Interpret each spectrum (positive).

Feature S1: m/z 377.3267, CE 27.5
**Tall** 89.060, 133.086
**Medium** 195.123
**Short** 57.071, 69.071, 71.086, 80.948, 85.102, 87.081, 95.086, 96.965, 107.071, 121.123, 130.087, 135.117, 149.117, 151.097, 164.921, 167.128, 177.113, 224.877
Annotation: Tentatively 2-[2-[2-(2-tridecoxyethoxy)ethoxy]ethoxy]ethanol, CCCCCCCCCCCCCOCCOCCOCCOCCO or a related isomer (C21H44O5, [M+H]+). RT 215 s.
Assigned peaks: 195.123 C8H19O5+; 151.097 C6H15O4+; 149.117 C7H17O3+; 107.071 C4H11O3+; 87.081 C5H11O+; 85.102 C6H13+; 71.086 C5H11+; 69.071 C5H9+; 57.071 C4H9+
Ranked candidates for C21H44O5 [M+H]+: 2-[2-[2-(2-tridecoxyethoxy)ethoxy]ethoxy]ethanol, CCCCCCCCCCCCCOCCOCCOCCOCCO 56%; not listed 44%

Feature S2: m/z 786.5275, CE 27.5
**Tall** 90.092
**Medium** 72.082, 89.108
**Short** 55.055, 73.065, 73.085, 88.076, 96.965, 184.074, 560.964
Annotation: Low-mass fragments fit 90.092 C4H12NO+, 89.108 C4H13N2+, 72.082 C4H10N+. Formula: undetermined. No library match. RT 212 s.

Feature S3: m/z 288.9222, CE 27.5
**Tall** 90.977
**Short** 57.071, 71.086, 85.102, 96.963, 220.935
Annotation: Reads as inorganic or metal-containing ion. RT 217 s.

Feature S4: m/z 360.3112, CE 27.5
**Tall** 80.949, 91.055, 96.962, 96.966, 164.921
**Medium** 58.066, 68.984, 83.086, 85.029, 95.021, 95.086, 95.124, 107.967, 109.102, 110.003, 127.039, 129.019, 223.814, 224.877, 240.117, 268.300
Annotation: Low-mass fragments fit 129.019 C5H5O4+, 127.039 C6H7O3+, 109.102 C8H13+, 95.086 C7H11+, 91.055 C7H7+, 85.029 C4H5O2+, 83.086 C6H11+, 58.066 C3H8N+. Often a marker: 91.055 (benzyl or tropylium); isomers are possible. Formula: undetermined. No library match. RT 220 s.

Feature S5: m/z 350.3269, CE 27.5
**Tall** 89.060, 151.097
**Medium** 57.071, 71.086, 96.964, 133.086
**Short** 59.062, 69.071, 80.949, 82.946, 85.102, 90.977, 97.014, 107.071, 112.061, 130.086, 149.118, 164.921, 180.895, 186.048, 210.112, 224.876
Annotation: Tentatively 2-[2-(2-tridecoxyethoxy)ethoxy]ethanol, CCCCCCCCCCCCCOCCOCCOCCO or a related isomer (C19H40O4, [M+NH4]+). RT 220 s.
Assigned peaks: 151.097 C6H15O4+; 149.118 C7H17O3+; 107.071 C4H11O3+; 85.102 C6H13+; 71.086 C5H11+; 57.071 C4H9+
Ranked candidates for C19H40O4 [M+NH4]+: 2-[2-(2-tridecoxyethoxy)ethoxy]ethanol, CCCCCCCCCCCCCOCCOCCOCCO 56%; 2-[2-[2-(11-methyldodecoxy)ethoxy]ethoxy]ethanol, CC(C)CCCCCCCCCCOCCOCCOCCO 7%; not listed 37%

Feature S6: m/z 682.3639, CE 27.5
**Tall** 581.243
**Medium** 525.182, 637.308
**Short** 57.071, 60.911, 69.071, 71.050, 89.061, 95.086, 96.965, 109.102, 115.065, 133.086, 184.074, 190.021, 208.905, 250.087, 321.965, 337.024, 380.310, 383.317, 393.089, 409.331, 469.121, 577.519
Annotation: Losses from the precursor: C2H7N to 637.308. Low-mass fragments fit 95.086 C7H11+. Candidate ion formulas, none certain: C29H57NNaO15+ (74% of fragment height). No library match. RT 216 s.

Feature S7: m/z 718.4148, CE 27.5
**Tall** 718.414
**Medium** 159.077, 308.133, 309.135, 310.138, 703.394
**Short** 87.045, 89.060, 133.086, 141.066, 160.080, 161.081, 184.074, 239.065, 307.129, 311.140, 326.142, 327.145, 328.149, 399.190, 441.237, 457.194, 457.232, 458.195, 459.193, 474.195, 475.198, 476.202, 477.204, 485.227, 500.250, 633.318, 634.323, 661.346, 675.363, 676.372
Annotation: Low-mass fragments fit 161.081 C7H13O4+, 159.077 C6H11N2O3+, 141.066 C6H9N2O2+, 133.086 C6H13O3+, 89.060 C4H9O2+, 87.045 C4H7O2+. Often a marker: 133.086 (polyethylene glycol unit), 89.060 (polyethylene glycol unit); isomers are possible. Formula: undetermined. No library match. RT 214 s.

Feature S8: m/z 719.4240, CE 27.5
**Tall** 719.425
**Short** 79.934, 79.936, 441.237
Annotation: Best ion formula, uncertain: C40H60N2NaO8+. This ion alone may not settle the call. RT 213 s.

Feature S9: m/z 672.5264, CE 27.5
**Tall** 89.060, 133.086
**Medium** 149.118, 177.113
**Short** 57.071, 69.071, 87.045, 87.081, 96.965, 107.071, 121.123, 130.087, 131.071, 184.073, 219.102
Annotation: Tentatively CCCCCCCCCCCCCCOCCOCCOCCOCCOCCOCCOCCOCCOCCOCCO or a related isomer (C34H70O11, [M+NH4]+). RT 217 s.
Assigned peaks: 219.102 C13H15O3+; 177.113 C8H17O4+; 149.118 C7H17O3+; 133.086 C6H13O3+; 107.071 C4H11O3+; 89.060 C4H9O2+; 87.081 C5H11O+; 87.045 C4H7O2+; 69.071 C5H9+
Ranked candidates for C34H70O11 [M+NH4]+: CCCCCCCCCCCCCCOCCOCCOCCOCCOCCOCCOCCOCCOCCOCCO 56%; not listed 44%

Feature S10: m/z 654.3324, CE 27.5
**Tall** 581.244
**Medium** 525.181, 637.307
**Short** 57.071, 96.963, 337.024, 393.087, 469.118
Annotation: Best ion formula, uncertain: C33H54NO8P2+. RT 214 s.
Assigned peaks: 637.307 C33H51O8P2+; 581.244 C29H43O8P2+; 525.181 C25H35O8P2+; 469.118 C21H27O8P2+; 393.087 C15H23O8P2+; 337.024 C11H15O8P2+
Ranked candidates for C33H50O8P2 [M+NH4]+: CC(C)(C)c1ccc(OP2(=O)OCC3(CO2)COP(=O)(Oc2ccc(C(C)(C)C)cc2C(C)(C)C)OC3)c(C(C)(C)C)c1 29%; not listed 71%

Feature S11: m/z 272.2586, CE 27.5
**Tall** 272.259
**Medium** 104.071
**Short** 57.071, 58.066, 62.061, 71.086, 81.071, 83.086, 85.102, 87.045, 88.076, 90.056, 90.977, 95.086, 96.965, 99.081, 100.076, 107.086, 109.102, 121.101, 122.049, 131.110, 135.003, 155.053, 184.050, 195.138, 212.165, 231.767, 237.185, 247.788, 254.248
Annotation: Likely 2-(Dodecyldimethylammonio)acetate, CCCCCCCCCCCC[N+](C)(C)CC(=O)[O-] or a close isomer (C16H33NO2, [M+H]+). RT 215 s.
Assigned peaks: 272.259 C16H34NO2+ (precursor); 254.248 C16H32NO+; 109.102 C8H13+; 104.071 C4H10NO2+; 95.086 C7H11+; 90.056 C3H8NO2+; 88.076 C4H10NO+; 85.102 C6H13+; 83.086 C6H11+; 81.071 C6H9+; 71.086 C5H11+; 62.061 C2H8NO+; 58.066 C3H8N+; 57.071 C4H9+
Ranked candidates for C16H33NO2 [M+H]+: 2-(Dodecyldimethylammonio)acetate, CCCCCCCCCCCC[N+](C)(C)CC(=O)[O-] 72%; not listed 28%

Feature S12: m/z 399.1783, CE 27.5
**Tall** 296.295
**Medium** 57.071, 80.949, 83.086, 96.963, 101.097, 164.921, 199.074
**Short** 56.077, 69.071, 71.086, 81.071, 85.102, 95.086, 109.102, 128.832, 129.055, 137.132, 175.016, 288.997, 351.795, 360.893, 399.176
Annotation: Composition C18H32KO7+; not identified further. This ion alone may not settle the call. RT 217 s.
Assigned peaks: 399.176 C18H32KO7+ (precursor); 199.074 C8H16KO3+; 175.016 C8H8KO2+; 137.132 C10H17+; 129.055 C6H9O3+; 109.102 C8H13+; 101.097 C6H13O+; 95.086 C7H11+; 85.102 C6H13+; 83.086 C6H11+; 81.071 C6H9+; 71.086 C5H11+; 69.071 C5H9+; 57.071 C4H9+

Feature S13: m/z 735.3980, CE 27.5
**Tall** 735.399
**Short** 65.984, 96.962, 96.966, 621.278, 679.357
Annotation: Best ion formula, uncertain: C40H60KN2O8+. This ion alone may not settle the call. RT 213 s.

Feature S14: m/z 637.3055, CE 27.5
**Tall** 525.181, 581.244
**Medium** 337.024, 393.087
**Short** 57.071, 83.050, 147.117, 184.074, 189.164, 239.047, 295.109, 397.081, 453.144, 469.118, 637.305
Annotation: Best ion formula, uncertain: C33H51O8P2+. RT 217 s.
Assigned peaks: 637.305 C33H51O8P2+ (precursor); 581.244 C29H43O8P2+; 525.181 C25H35O8P2+; 469.118 C21H27O8P2+; 393.087 C15H23O8P2+; 239.047 C11H12O4P+; 147.117 C11H15+; 57.071 C4H9+

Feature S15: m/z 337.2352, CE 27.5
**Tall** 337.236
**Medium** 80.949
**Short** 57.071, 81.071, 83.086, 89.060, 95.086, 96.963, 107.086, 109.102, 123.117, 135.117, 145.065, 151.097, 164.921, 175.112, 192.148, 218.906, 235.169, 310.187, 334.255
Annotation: Composition C18H34NaO4+; not identified further. This ion alone may not settle the call. RT 219 s.
Assigned peaks: 337.236 C18H34NaO4+ (precursor); 235.169 C15H23O2+; 175.112 C12H15O+; 151.097 C6H15O4+; 135.117 C10H15+; 123.117 C9H15+; 109.102 C8H13+; 107.086 C8H11+; 95.086 C7H11+; 83.086 C6H11+; 81.071 C6H9+; 57.071 C4H9+

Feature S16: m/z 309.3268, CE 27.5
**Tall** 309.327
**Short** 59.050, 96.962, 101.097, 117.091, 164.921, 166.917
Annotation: Low-mass fragments fit 101.097 C6H13O+. Formula: undetermined. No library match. RT 219 s.

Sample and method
Source: Homo sapiens
Acquired on: Thermo Q Exactive Orbitrap
Study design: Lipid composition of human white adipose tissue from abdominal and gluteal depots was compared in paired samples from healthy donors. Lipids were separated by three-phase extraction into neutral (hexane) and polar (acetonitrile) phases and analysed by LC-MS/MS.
Sample: extract: acetonitrile phase (polar lipids); material: adipose tissue; clinical group: healthy; chromatography: Reversed phase; Thermo Accucore C18 (150 x 2.1mm,2.6um); sample source: Gluteal WAT
Title: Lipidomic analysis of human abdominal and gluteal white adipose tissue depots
